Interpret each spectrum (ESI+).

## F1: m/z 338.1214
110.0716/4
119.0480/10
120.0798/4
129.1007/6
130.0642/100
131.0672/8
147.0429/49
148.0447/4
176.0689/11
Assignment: Likely formula C16H19NO7 ([M+H]+, ion C16H20NO7+). Confidence 0.88. RT 189 s.
Candidates for C16H19NO7 [M+H]+, with the chance of each: Iaa-glucose, O=C(Cc1c[nH]c2ccccc12)OC1OC(CO)C(O)C(O)C1O (0.35); 1-DL-(Indole-3-acetyl)-myo-inositol, O=C(Cc1c[nH]c2ccccc12)OC1C(O)C(O)C(O)C(O)C1O (0.06); not listed (0.59)
Assigned peaks: 120.0798 C8H10N+; 130.0642 C9H8N+

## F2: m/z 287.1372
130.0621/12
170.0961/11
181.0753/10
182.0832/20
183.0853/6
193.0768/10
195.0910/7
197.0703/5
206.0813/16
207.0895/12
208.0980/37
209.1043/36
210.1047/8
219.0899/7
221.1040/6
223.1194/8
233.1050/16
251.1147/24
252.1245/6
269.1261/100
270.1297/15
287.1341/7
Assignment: Likely formula C16H18N2O3 ([M+H]+, ion C16H19N2O3+). Confidence 0.99. RT 190 s.
Candidates for C16H18N2O3 [M+H]+, with the chance of each: 5-(9H-pyrido[3,4-b]indol-1-yl)pentane-1,2,5-triol, OCC(O)CCC(O)c1nccc2c1[nH]c1ccccc12 (in silico) (0.07); CC(C(O)CO)C(O)c1nccc2c1[nH]c1ccccc12 (in silico) (0.05); OCC(O)C(O)CCc1nccc2c1[nH]c1ccccc12 (in silico) (0.03); not listed (0.85)
Assigned peaks: 170.0961 C12H12N+; 181.0753 C12H9N2+; 182.0832 C12H10N2+•; 193.0768 C13H9N2+ (loss of C3H10O3); 195.0910 C13H11N2+ (loss of C3H8O3); 197.0703 C12H9N2O+ (loss of C4H10O2); 206.0813 C11H12NO3+ (loss of C5H7N); 207.0895 C11H13NO3+•; 208.0980 C11H14NO3+ (loss of C5H5N); 209.1043 C11H15NO3+•; 233.1050 C13H15NO3+•

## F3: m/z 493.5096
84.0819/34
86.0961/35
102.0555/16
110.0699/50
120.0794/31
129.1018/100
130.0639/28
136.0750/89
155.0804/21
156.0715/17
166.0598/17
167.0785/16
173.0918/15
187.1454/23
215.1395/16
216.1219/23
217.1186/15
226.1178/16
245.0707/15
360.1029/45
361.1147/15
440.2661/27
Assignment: By mass alone: 173.0918 C7H13N2O3+, 102.0555 C4H8NO2+, 86.0961 C5H12N+, 84.0819 C5H10N+. Often a marker: 86.0961 (leucine or isoleucine immonium), 84.0819 (lysine or pipecolate immonium); isomers are possible. RT 189 s.

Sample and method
Source given for the study: food metagenome
Mass spectrometer: maXis
Study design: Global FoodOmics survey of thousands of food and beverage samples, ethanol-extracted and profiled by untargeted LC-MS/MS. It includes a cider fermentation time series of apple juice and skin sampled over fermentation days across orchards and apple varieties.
Material: food
Method: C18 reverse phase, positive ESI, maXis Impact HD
Study: GFOP - Food - Plate1-26;28
